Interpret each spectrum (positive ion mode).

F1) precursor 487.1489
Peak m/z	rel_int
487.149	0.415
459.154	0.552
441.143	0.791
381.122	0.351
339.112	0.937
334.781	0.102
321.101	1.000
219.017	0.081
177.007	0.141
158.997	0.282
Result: Losses from the precursor: CO to 459.154, CH2O2 to 441.143. No formula scored well. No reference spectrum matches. tR 2.1 min.

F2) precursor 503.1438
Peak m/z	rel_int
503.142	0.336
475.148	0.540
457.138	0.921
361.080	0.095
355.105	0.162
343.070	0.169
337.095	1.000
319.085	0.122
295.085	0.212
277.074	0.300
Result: Losses from the precursor: CO to 475.148, CH2O2 to 457.138. Tentative formulas, best first: C19H27N4O10S+ 0.38. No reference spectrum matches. tR 2.3 min.

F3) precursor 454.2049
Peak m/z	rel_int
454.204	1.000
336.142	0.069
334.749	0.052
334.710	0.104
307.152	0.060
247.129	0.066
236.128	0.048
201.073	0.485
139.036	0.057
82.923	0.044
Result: Tentative formulas, best first: C20H33NNaO9+ 0.27. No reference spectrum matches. tR 3.4 min.

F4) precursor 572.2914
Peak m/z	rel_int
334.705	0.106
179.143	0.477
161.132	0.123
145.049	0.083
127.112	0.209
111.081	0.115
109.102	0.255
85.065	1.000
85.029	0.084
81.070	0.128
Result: By mass alone: 161.132 C12H17+, 145.049 C6H9O4+, 127.112 C8H15O+, 111.081 C7H11O+, 109.102 C8H13+, 85.029 C4H5O2+. No formula scored well. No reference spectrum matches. tR 3.7 min.

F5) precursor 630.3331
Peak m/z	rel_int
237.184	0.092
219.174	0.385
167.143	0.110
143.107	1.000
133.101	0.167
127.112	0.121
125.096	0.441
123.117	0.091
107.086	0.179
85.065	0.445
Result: By mass alone: 167.143 C11H19O+, 143.107 C8H15O2+, 133.101 C10H13+, 127.112 C8H15O+, 125.096 C8H13O+, 123.117 C9H15+, 107.086 C8H11+. No formula scored well. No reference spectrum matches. tR 3.8 min.

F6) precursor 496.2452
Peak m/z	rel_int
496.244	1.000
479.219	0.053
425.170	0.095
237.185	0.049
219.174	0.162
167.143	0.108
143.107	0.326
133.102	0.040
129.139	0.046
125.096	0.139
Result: Ion C27H34N3O6+, likely [M+H]+ of C27H33N3O6; structure open. This scan alone may not settle the call. tR 4.1 min.
Candidates for C27H33N3O6 [M+H]+, with the chance of each: 0.09 COc1ccc2cc1Oc1cc(cc(OC)c1O)C=CC(=O)NCCCCNCCCNC(=O)C=C2; 0.07 COc1cc2cc(OC)c1C=CC(=O)NCCCCNCCCNC(=O)C=Cc1ccc(O)c(c1)O2; 0.06 COc1c2ccc(c1OC)Oc1cc(ccc1O)C=CC(=O)NCCCNCCCCNC(=O)C=C2; 0.78 other
Fragment ions: 125.096 = C8H13O+; 129.139 = C7H17N2+; 133.102 = C10H13+; 143.107 = C8H15O2+; 167.143 = C11H19O+; 219.174 = C15H23O+; 237.185 = C15H25O2+; 425.170 = C23H25N2O6+ loss of C4H9N; 479.219 = C27H31N2O6+ loss of NH3; 496.244 = C27H34N3O6+ precursor

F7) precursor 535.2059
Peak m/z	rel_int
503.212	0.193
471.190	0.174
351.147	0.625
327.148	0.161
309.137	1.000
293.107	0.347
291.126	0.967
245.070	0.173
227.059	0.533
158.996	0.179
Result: Losses from the precursor: CH2O2 + H2O to 471.190. No formula scored well. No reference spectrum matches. tR 4.2 min.

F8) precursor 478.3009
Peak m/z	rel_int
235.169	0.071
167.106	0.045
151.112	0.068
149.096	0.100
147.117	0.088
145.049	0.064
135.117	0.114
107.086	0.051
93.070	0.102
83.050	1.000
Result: Ion C23H44NO9+, likely [M+NH4]+ of C23H40O9; structure open. This scan alone may not settle the call. tR 4.2 min.
Fragment ions: 83.050 = C5H7O+; 93.070 = C7H9+; 107.086 = C8H11+; 135.117 = C10H15+; 145.049 = C6H9O4+; 147.117 = C11H15+; 149.096 = C10H13O+; 151.112 = C10H15O+; 167.106 = C10H15O2+; 235.169 = C15H23O2+

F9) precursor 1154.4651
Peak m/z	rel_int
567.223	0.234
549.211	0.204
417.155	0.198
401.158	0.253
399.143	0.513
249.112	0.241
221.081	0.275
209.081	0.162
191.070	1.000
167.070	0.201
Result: Ion C54H76NO26+, likely [2M+NH4]+ of C27H36O13; structure open. Another ion of the same compound would help confirm this. tR 4.3 min.
Fragment ions: 167.070 = C9H11O3+; 191.070 = C11H11O3+; 209.081 = C11H13O4+; 221.081 = C12H13O4+; 249.112 = C14H17O4+; 399.143 = C22H23O7+; 401.158 = C22H25O7+; 417.155 = C22H25O8+

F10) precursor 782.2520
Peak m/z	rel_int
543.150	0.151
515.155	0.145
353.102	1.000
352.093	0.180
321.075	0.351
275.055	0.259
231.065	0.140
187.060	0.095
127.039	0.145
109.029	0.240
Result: By mass alone: 127.039 C6H7O3+, 109.029 C6H5O2+. No formula scored well. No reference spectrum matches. tR 4.8 min.

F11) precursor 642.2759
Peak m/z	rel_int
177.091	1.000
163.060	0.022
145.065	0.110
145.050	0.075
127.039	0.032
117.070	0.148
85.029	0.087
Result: Ion formula probably C30H44NO14+. Another ion of the same compound would help confirm this. tR 4.9 min.
Fragment ions: 85.029 = C4H5O2+; 117.070 = C9H9+; 145.050 = C6H9O4+; 145.065 = C10H9O+; 177.091 = C11H13O2+

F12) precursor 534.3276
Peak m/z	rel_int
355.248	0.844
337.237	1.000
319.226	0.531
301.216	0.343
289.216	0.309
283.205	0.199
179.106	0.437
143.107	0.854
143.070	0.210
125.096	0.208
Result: Ion formula probably C26H48NO10+. tR 5.1 min.
Fragment ions: 125.096 = C8H13O+; 143.070 = C7H11O3+; 143.107 = C8H15O2+; 179.106 = C11H15O2+; 283.205 = C20H27O+; 289.216 = C19H29O2+; 337.237 = C20H33O4+; 355.248 = C20H35O5+

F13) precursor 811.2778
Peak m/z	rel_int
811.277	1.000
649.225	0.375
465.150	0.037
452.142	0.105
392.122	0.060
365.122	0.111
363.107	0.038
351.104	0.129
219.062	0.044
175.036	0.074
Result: Ion C39H48NaO17+, likely [M+Na]+ of C39H48O17; structure open. Another ion of the same compound would help confirm this. tR 5.3 min.
Fragment ions: 175.036 = C8H8NaO3+; 219.062 = C10H12NaO4+; 363.107 = C18H19O8+; 365.122 = C18H21O8+; 649.225 = C33H38NaO12+; 811.277 = C39H48NaO17+ precursor

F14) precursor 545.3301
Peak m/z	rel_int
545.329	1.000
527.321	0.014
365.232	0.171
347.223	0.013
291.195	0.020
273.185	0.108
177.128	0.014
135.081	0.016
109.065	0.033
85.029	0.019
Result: No formula scored well. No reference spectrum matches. tR 5.5 min.

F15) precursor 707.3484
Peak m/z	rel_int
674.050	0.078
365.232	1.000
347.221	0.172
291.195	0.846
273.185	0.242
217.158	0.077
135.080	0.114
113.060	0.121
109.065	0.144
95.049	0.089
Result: Ion formula probably C33H55O16+. tR 5.6 min.
Fragment ions: 95.049 = C6H7O+; 109.065 = C7H9O+; 113.060 = C6H9O2+; 135.080 = C9H11O+; 217.158 = C15H21O+; 273.185 = C18H25O2+; 291.195 = C18H27O3+; 365.232 = C21H33O5+

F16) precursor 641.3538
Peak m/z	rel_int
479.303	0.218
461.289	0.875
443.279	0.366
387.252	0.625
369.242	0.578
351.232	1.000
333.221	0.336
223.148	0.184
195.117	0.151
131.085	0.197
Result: Ion formula probably C33H53O12+. Class: Steroids and steroid derivatives. This scan alone may not settle the call. tR 6.1 min.
Fragment ions: 131.085 = C10H11+; 195.117 = C15H15+; 223.148 = C17H19+; 333.221 = C24H29O+; 351.232 = C24H31O2+; 369.242 = C24H33O3+; 387.252 = C24H35O4+; 443.279 = C27H39O5+; 461.289 = C27H41O6+

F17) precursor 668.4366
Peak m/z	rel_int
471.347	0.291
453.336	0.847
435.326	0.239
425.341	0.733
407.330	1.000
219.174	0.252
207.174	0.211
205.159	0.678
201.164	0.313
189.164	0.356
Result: The ion is C36H62NO10+. tR 6.4 min.
Fragment ions: 189.164 = C14H21+; 201.164 = C15H21+; 205.159 = C14H21O+; 207.174 = C14H23O+; 219.174 = C15H23O+; 425.341 = C29H45O2+; 471.347 = C30H47O4+

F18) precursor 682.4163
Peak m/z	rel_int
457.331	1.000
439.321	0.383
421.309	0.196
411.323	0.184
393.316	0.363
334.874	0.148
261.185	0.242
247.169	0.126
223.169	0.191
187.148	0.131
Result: [M+NH4]+ of C36H56O11; a weak lead is CC1(C)CCC2(C(=O)OC3OC(CO)C(O)C(O)C3O)CCC3(C)C(=CCC4C5(C)CC(O)C(O)C(C)(C(=O)O)C5CCC43C)C2C1 or something close to it. tR 6.4 min.
Fragment ions: 187.148 = C14H19+; 223.169 = C14H23O2+; 247.169 = C16H23O2+; 261.185 = C17H25O2+; 393.316 = C28H41O+; 439.321 = C29H43O3+; 457.331 = C29H45O4+

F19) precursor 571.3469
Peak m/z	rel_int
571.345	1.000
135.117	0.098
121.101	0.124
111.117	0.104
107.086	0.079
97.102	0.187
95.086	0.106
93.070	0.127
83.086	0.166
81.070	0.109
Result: By mass alone: 135.117 C10H15+, 121.101 C9H13+, 111.117 C8H15+, 107.086 C8H11+, 97.102 C7H13+, 95.086 C7H11+. No formula scored well. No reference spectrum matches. tR 6.6 min.

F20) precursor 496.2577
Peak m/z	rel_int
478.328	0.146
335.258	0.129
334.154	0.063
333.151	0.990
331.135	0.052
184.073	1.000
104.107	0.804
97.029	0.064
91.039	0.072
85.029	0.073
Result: By mass alone: 104.107 C5H14NO+, 97.029 C5H5O2+, 91.039 C3H7O3+, 85.029 C4H5O2+. Possible markers: 104.107 (choline). No formula scored well. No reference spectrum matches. tR 8.5 min.

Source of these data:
Sample origin: Lithospermum caroliniense
Instrument: Orbitrap Fusion
Material: leaf
Setting: botanical garden, adult live plants
Study: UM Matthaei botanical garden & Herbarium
Tags: Plant peptides
MassIVE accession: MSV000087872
